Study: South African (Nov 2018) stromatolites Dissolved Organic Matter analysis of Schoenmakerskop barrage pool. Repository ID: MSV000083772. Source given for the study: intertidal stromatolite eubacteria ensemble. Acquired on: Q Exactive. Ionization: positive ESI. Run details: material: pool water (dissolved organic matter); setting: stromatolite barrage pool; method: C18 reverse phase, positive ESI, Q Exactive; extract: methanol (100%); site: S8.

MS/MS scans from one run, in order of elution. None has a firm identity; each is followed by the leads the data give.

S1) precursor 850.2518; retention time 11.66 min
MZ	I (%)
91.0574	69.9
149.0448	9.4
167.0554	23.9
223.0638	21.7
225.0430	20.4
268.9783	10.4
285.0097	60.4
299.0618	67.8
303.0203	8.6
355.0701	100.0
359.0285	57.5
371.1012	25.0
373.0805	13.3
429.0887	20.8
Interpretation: Reads as siloxane background ion. Confidence 0.95.

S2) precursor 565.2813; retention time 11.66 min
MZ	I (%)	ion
81.0701	7.7	C6H9+
89.0597	9.4
93.0699	6.1	C7H9+
95.0854	11.4	C7H11+
119.0856	5.7	C9H11+
121.1008	6.0
147.1168	5.9	C11H15+
157.1011	6.2	C12H13+
282.2792	16.4
310.3110	14.1
460.2227	6.6	C27H30N3O4+ loss of C7H7N
461.2357	7.1	C32H31NO2+•
547.2704	29.5	C34H35N4O3+ loss of H2O
565.2816	100.0	C34H37N4O4+ (precursor)
Interpretation: Likely formula C34H36N4O4 ([M+H]+, ion C34H37N4O4+). Class: Tetrapyrroles and derivatives. This scan alone may not settle the call. Confidence 0.79.
Candidates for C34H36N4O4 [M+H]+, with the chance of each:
- C=Cc1c(C)c2cc3nc(c4c5nc(cc6[nH]c(cc1[nH]2)c(C)c6CC)C(C)=C5COC4=O)C(CCC(=O)OC)C3C: 0.13
- C=Cc1c2[nH]c(c1C)C=C1NC(=C3c4[nH]c(c(C)c4C(=O)C3C(=O)OC)C=c3[nH]c(c(C=O)c3CC)=C2)C(CC)C1C: 0.05
- C=Cc1c2[nH]c(c1C)C=C1NC(=C3c4[nH]c(c(C)c4C(=O)C3C=O)C=c3[nH]c(c(C)c3CC)=C2)C(CCC(=O)O)C1C: 0.05
- other: 0.77

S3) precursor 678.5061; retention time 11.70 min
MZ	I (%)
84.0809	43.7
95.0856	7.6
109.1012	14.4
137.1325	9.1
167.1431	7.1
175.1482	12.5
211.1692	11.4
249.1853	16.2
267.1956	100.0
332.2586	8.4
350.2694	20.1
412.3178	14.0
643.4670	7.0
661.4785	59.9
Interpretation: Neutral losses: NH3 to 661.4785. Formula candidates: C38H68N3O7+, score 0.61; C36H73NO8P+, score 0.35. Assuming C38H68N3O7+: fragments: 661.4785 C38H65N2O7+, 643.4670 C38H63N2O6+, 412.3178 C22H42N3O4+, 350.2694 C21H36NO3+, 332.2586 C21H34NO2+, 267.1956 C16H27O3+, 249.1853 C16H25O2+, 211.1692 C13H23O2+, 175.1482 C13H19+, 167.1431 C11H19O+, 137.1325 C10H17+, 109.1012 C8H13+, 95.0856 C7H11+, 84.0809 C5H10N+. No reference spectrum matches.

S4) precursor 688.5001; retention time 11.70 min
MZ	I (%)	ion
81.0699	12.1	C6H9+
95.0854	11.6	C7H11+
97.1013	27.6	C7H13+
107.0857	16.3	C8H11+
109.1011	10.5	C8H13+
125.0960	47.6	C8H13O+
171.1016	10.9	C9H15O3+
189.1122	49.4	C9H17O4+
227.1277	100.0	C12H19O4+
355.0703	15.6
397.2223	50.0
415.2335	34.9	C21H35O8+
483.3670	43.1	C28H51O6+
653.4623	31.1	C37H65O9+ loss of H2O + NH3
Interpretation: Ion formula probably C37H70NO10+.

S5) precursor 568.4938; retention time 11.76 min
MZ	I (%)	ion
76.0396	20.4	C2H6NO2+
81.0702	27.3	C6H9+
91.0579	24.2
93.0699	25.1	C7H9+
95.0855	37.1	C7H11+
107.0853	31.1	C8H11+
109.1013	22.0	C8H13+
121.1011	22.7
237.0793	47.9
285.0099	29.3
299.0614	63.6
306.2783	26.8	C20H36NO+
355.0698	21.0
550.4826	100.0	C34H64NO4+ loss of H2O
Interpretation: Probably Cer 34:2;O4, C34H65NO5, as [M+H]+. Confidence 0.76.

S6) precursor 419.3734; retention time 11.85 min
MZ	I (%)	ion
75.0443	100.0	C3H7O2+
81.0699	21.6	C6H9+
83.0856	15.9	C6H11+
85.1012	51.3	C6H13+
93.0546	19.2	C3H9O3+
95.0852	25.4	C7H11+
97.1013	20.5	C7H13+
107.0855	13.4	C8H11+
109.1012	19.9	C8H13+
119.0854	10.9	C9H11+
131.0701	11.6	C6H11O3+
135.1166	11.4	C10H15+
153.0548	10.9
167.0912	13.0	C6H15O5+
Interpretation: [M+H]+ of C24H50O5; a weak lead is 3-(2-hydroxy-3-octadecoxypropoxy)propane-1,2-diol, CCCCCCCCCCCCCCCCCCOCC(O)COCC(O)CO or something close to it. Confidence 0.51.
Candidates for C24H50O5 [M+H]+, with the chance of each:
- 3-(2-hydroxy-3-octadecoxypropoxy)propane-1,2-diol, CCCCCCCCCCCCCCCCCCOCC(O)COCC(O)CO: 0.28
- CC(C)CCCCCCCCCCCCCCCOCC(O)COCC(O)CO: 0.14
- other: 0.58

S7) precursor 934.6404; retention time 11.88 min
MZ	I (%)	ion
83.0492	18.7	C5H7O+
163.1118	48.3	C11H15O+
219.1744	38.1	C15H23O+
259.1691	40.9	C17H23O2+
260.1728	34.9
415.1750	100.0	C23H27O7+
471.2379	76.3	C27H35O7+
527.2997	73.7	C31H43O7+
563.2275	25.2
581.2369	28.5	C32H37O10+
619.2926	19.8
637.2997	17.7	C36H45O10+
675.3546	18.5
731.4146	22.6
Interpretation: Likely CC(C)(C)c1cc(CCC(=O)OCC(CO)(COC(=O)CCc2cc(C(C)(C)C)c(O)c(C(C)(C)C)c2)COC(=O)CCc2cc(C(C)(C)C)c(O)c(C(C)(C)C)c2)cc(C(C)(C)C)c1O (C56H84O10, [M+NH4]+). Confidence 0.73.
Candidates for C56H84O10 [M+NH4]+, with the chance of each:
- CC(C)(C)c1cc(CCC(=O)OCC(CO)(COC(=O)CCc2cc(C(C)(C)C)c(O)c(C(C)(C)C)c2)COC(=O)CCc2cc(C(C)(C)C)c(O)c(C(C)(C)C)c2)cc(C(C)(C)C)c1O: 0.73
- other: 0.27

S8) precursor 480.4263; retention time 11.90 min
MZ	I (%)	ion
85.1013	18.7	C6H13+
89.0598	100.0
97.1012	6.2	C7H13+
133.0859	52.9
151.0965	4.5	C6H15O4+
177.1121	11.2
239.1489	20.6	C10H23O6+
463.3990	27.8	C26H55O6+ loss of NH3
Interpretation: [M+NH4]+ of C26H54O6; a weak lead is 2-[2-[2-[2-(2-hexadecoxyethoxy)ethoxy]ethoxy]ethoxy]ethanol, CCCCCCCCCCCCCCCCOCCOCCOCCOCCOCCO or something close to it. Confidence 0.69.
Candidates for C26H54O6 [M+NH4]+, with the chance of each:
- 2-[2-[2-[2-(2-hexadecoxyethoxy)ethoxy]ethoxy]ethoxy]ethanol, CCCCCCCCCCCCCCCCOCCOCCOCCOCCOCCO: 0.69
- other: 0.31

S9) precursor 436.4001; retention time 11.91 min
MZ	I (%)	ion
85.1013	19.3	C6H13+
89.0597	100.0
97.1012	4.8	C7H13+
107.0703	7.4	C4H11O3+
133.0859	42.1
151.0965	6.5	C6H15O4+
177.1121	10.9
195.1226	35.4	C8H19O5+
419.3729	36.5	C24H51O5+ loss of NH3
Interpretation: Likely 2-[2-[2-(2-hexadecoxyethoxy)ethoxy]ethoxy]ethanol, CCCCCCCCCCCCCCCCOCCOCCOCCOCCO or a close isomer (C24H50O5, [M+NH4]+). Class: Organooxygen compounds. Confidence 0.73.
Candidates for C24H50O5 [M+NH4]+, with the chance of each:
- 2-[2-[2-(2-hexadecoxyethoxy)ethoxy]ethoxy]ethanol, CCCCCCCCCCCCCCCCOCCOCCOCCOCCO: 0.73
- other: 0.27

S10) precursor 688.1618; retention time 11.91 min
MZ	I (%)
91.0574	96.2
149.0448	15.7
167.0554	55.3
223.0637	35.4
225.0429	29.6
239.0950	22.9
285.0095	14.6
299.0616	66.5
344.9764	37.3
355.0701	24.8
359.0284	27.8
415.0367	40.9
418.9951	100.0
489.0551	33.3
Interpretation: Reads as siloxane background ion. Confidence 0.95.

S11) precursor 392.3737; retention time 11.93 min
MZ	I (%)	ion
85.1013	17.9	C6H13+
89.0598	100.0
97.1011	4.2	C7H13+
107.0703	6.1	C4H11O3+
133.0859	28.1
149.0234	13.1
150.0268	6.1
151.0965	67.5	C6H15O4+
375.3472	18.7	C22H47O4+ loss of NH3
Interpretation: Likely 2-[2-(2-hexadecoxyethoxy)ethoxy]ethanol, CCCCCCCCCCCCCCCCOCCOCCOCCO or a close isomer (C22H46O4, [M+NH4]+). Class: Organooxygen compounds. Confidence 0.71.
Candidates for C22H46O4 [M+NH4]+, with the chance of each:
- 2-[2-(2-hexadecoxyethoxy)ethoxy]ethanol, CCCCCCCCCCCCCCCCOCCOCCOCCO: 0.71
- other: 0.29

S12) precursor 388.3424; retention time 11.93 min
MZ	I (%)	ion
81.0700	13.1	C6H9+
89.0597	91.7
95.0489	10.1	C6H7O+
101.0599	11.3	C5H9O2+
109.1013	10.6	C8H13+
111.0440	18.4	C6H7O2+
129.0543	36.5	C6H9O3+
133.0858	64.6
147.0651	65.5	C6H11O4+
177.1122	23.3
235.0517	100.0
291.1145	68.2
347.1773	76.6
371.2281	25.0
Interpretation: Composition C22H46NO4+; not identified further. Class: Fatty Acyls. This scan alone may not settle the call. Confidence 0.98.

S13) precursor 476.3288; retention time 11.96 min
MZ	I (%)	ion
235.0518	23.2	C12H12O3P+
291.1144	49.0	C16H20O3P+ loss of C12H27N
347.1772	100.0	C20H28O3P+ loss of C8H19N
403.2397	44.9	C24H36O3P+ loss of C4H11N
459.3022	19.7	C28H44O3P+ loss of NH3
Interpretation: Tentatively bis(2,4-ditert-butylphenyl) hydrogen phosphite, CC(C)(C)c1ccc(OP(O)Oc2ccc(C(C)(C)C)cc2C(C)(C)C)c(C(C)(C)C)c1 (C28H43O3P, [M+NH4]+). Confidence 0.57.
Candidates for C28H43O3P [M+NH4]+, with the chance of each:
- bis(2,4-ditert-butylphenyl) hydrogen phosphite, CC(C)(C)c1ccc(OP(O)Oc2ccc(C(C)(C)C)cc2C(C)(C)C)c(C(C)(C)C)c1: 0.57
- other: 0.43

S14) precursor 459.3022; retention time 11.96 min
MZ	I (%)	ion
95.0855	4.2	C7H11+
109.1008	5.1	C8H13+
235.0518	41.1	C12H12O3P+
291.1144	54.5	C16H20O3P+ loss of C12H24
336.3275	7.2
347.1771	100.0	C20H28O3P+ loss of C8H16
403.2398	21.4	C24H36O3P+ loss of C4H8
Interpretation: Likely formula C28H43O3P ([M+H]+, ion C28H44O3P+). Class: Benzene and substituted derivatives. Confidence 0.87.
Candidates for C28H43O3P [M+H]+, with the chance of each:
- bis(2,4-ditert-butylphenyl) hydrogen phosphite, CC(C)(C)c1ccc(OP(O)Oc2ccc(C(C)(C)C)cc2C(C)(C)C)c(C(C)(C)C)c1: 0.49
- bis(3,5-ditert-butylphenyl) hydrogen phosphite, CC(C)(C)c1cc(OP(O)Oc2cc(C(C)(C)C)cc(C(C)(C)C)c2)cc(C(C)(C)C)c1: 0.03
- bis(3,4-ditert-butylphenyl) hydrogen phosphite, CC(C)(C)c1ccc(OP(O)Oc2ccc(C(C)(C)C)c(C(C)(C)C)c2)cc1C(C)(C)C: 0.03
- other: 0.45

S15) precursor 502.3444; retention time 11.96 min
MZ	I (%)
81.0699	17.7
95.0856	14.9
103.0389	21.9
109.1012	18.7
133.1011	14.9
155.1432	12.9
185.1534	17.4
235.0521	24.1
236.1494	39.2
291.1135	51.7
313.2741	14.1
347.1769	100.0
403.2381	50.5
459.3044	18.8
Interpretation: Low-mass fragments fit 155.1432 C10H19O+, 109.1012 C8H13+, 103.0389 C4H7O3+, 95.0856 C7H11+, 81.0699 C6H9+. No confident formula. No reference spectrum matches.

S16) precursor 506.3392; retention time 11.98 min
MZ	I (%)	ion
265.0623	21.2	C13H14O4P+
321.1250	43.9	C17H22O4P+ loss of C12H27N
377.1877	100.0	C21H30O4P+ loss of C8H19N
433.2502	62.6	C25H38O4P+ loss of C4H11N
489.3126	42.6	C29H46O4P+ loss of NH3
Interpretation: Tentatively bis(2,4-ditert-butylphenyl) methyl phosphate, COP(=O)(Oc1ccc(C(C)(C)C)cc1C(C)(C)C)Oc1ccc(C(C)(C)C)cc1C(C)(C)C (C29H45O4P, [M+NH4]+). Confidence 0.64.
Candidates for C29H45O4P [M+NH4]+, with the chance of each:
- bis(2,4-ditert-butylphenyl) methyl phosphate, COP(=O)(Oc1ccc(C(C)(C)C)cc1C(C)(C)C)Oc1ccc(C(C)(C)C)cc1C(C)(C)C: 0.64
- other: 0.36

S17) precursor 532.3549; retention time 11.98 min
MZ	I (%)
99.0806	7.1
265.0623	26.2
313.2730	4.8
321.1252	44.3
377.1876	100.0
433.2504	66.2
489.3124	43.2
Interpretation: Low-mass fragments fit 99.0806 C6H11O+. Formula candidates: C31H51NO4P+, score 0.26. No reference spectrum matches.

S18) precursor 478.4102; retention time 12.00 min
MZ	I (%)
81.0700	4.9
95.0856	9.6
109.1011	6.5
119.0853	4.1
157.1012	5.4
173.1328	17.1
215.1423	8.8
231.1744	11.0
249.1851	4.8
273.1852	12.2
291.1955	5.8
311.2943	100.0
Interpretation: Composition C26H56NO6+; not identified further. Some main peaks are unassigned, so the spectrum may be mixed.

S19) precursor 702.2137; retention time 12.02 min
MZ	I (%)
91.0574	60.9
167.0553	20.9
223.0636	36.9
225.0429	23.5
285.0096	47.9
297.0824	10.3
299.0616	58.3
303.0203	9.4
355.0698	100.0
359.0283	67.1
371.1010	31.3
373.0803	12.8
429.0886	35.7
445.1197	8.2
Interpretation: Reads as siloxane background ion. Confidence 0.95.

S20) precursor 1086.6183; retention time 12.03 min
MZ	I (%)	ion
140.1072	12.8	C8H14NO+
144.1018	64.0	C7H14NO2+
158.1177	23.6	C8H16NO2+
168.1018	20.2	C9H14NO2+
172.0967	59.1	C8H14NO3+
186.1124	46.6	C9H16NO3+
258.1340	15.4
286.1647	81.8	C14H24NO5+
311.1963	25.7	C16H27N2O4+
329.2071	100.0	C16H29N2O5+
357.2022	41.3
471.2698	26.5
500.2963	25.0
1041.5940	15.0	C50H85N6O17+ loss of CH3NO
Interpretation: [M+NH4]+ of C51H84N6O18; a weak lead is CCC1NC(=O)C(C)OC(=O)C(C(C)C)NC(=O)C(C(C)C)OC(=O)C(C(C)C)NC(=O)C(C)OC(=O)C(C(C)C)NC(=O)C(C(C)C)OC(=O)C(C(C)C)NC(=O)C(C)OC(=O)C(C)NC(=O)C(C(C)C)OC1=O or something close to it. Class: Peptidomimetics. Confidence 0.51.

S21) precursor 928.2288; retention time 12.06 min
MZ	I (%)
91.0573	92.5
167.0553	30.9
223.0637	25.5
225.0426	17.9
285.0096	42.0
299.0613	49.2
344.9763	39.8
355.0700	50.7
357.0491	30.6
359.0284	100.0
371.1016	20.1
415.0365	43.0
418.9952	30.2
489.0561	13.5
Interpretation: Reads as siloxane background ion. Confidence 0.95.

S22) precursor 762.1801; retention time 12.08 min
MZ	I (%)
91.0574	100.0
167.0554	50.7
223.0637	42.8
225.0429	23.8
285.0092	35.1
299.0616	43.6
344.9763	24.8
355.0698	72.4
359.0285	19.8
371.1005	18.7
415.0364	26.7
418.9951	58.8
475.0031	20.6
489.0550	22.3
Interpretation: Reads as siloxane background ion. Confidence 0.95.

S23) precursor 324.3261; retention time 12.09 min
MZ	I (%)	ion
81.0700	27.8	C6H9+
83.0856	40.2	C6H11+
95.0855	28.2	C7H11+
97.1012	49.4	C7H13+
107.0856	14.4	C8H11+
109.1011	24.5	C8H13+
111.0805	14.2	C7H11O+
111.1167	19.9	C8H15+
121.1011	23.7
135.1167	18.8	C10H15+ loss of C11H27NO
149.1327	15.5	C11H17+ loss of C10H25NO
289.2889	37.9	C21H37+ loss of H2O + NH3
307.2998	40.4	C21H39O+ loss of NH3
324.3266	100.0	C21H42NO+ (precursor)
Interpretation: Probably FA 21:1 amide, C21H41NO, as [M+H]+. Confidence 0.72.

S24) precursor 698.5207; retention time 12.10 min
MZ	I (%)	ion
81.0699	18.9	C6H9+
83.0857	16.5	C6H11+
95.0857	21.9	C7H11+
97.1013	37.7	C7H13+
107.0855	20.6	C8H11+
109.1012	65.6	C8H13+
125.0960	46.1	C8H13O+
189.1120	40.7	C9H17O4+
227.1277	100.0	C12H19O4+
399.2374	57.1	C21H35O7+
491.3727	21.5	C30H51O5+
493.3884	40.2	C30H53O5+
509.3836	33.5	C30H53O6+ loss of C9H19NO3
663.4808	34.8	C39H67O8+ loss of H2O + NH3
Interpretation: Ion formula probably C39H72NO9+.

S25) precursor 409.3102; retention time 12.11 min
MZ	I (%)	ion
81.0698	5.2	C6H9+
83.0857	4.7	C6H11+
95.0858	8.3	C7H11+
97.0646	4.2	C6H9O+
109.1009	5.5	C8H13+
111.0803	7.2	C7H11O+
123.1165	4.2	C9H15+
147.1165	5.3	C11H15+
181.1014	4.0	C14H13+
207.1170	10.4	C16H15+
247.1470	5.3
377.2824	13.0
381.2777	4.9	C26H37O2+ loss of C2H4
409.3093	100.0	C28H41O2+ (precursor)
Interpretation: Composition C28H41O2+; not identified further. Confidence 0.94.

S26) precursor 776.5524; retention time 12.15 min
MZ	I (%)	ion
81.0701	12.6	C6H9+
95.0857	10.7	C7H11+
97.1011	18.7	C7H13+
107.0856	7.7	C8H11+
109.1012	100.0	C8H13+
119.0855	16.3	C9H11+
125.0964	17.3	C8H13O+
137.0960	13.0	C9H13O+
173.1175	25.8	C9H17O3+
353.2329	19.8	C20H33O5+
383.2434	41.6	C21H35O6+
397.2590	30.0	C22H37O6+
399.2377	10.9	C21H35O7+
413.2546	8.8	C22H37O7+
Interpretation: Likely formula C41H74O12 ([M+NH4]+, ion C41H78NO12+). Confidence 0.76.

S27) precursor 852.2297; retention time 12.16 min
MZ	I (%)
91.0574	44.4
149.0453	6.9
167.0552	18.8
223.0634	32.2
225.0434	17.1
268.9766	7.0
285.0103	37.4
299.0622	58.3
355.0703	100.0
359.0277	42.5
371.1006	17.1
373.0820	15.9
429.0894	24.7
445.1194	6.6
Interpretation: Reads as siloxane background ion. Confidence 0.95.

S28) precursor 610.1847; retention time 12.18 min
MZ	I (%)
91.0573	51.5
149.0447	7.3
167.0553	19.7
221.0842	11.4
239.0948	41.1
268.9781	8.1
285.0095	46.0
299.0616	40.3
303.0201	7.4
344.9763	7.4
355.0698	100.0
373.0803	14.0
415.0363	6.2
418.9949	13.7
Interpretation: Reads as siloxane background ion. Confidence 0.95.

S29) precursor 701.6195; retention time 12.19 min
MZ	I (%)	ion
81.0700	5.9	C6H9+
105.0699	32.8	C8H9+
117.0699	22.0	C9H9+
122.0964	5.3	C8H12N+
131.0856	29.2	C10H11+
143.0858	5.7	C11H11+
145.1012	13.8	C11H13+
159.1169	5.2	C12H15+
201.1631	5.3	C15H21+
355.2999	16.3	C25H39O+
367.3005	6.6	C26H39O+
384.3260	100.0	C26H42NO+
401.3524	78.0	C26H45N2O+
665.5978	71.6	C44H77N2O2+ loss of 2 H2O
Interpretation: [M+H]+ of C44H80N2O4; a weak lead is CCCCCCC(O)CCCCCCCCCCC(=O)NCc1cccc(CNC(=O)CCCCCCCCCCC(O)CCCCCC)c1 or something close to it. Class: Fatty Acyls. Confidence 0.52.
Candidates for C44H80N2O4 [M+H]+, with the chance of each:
- CCCCCCC(O)CCCCCCCCCCC(=O)NCc1cccc(CNC(=O)CCCCCCCCCCC(O)CCCCCC)c1: 0.52
- other: 0.48
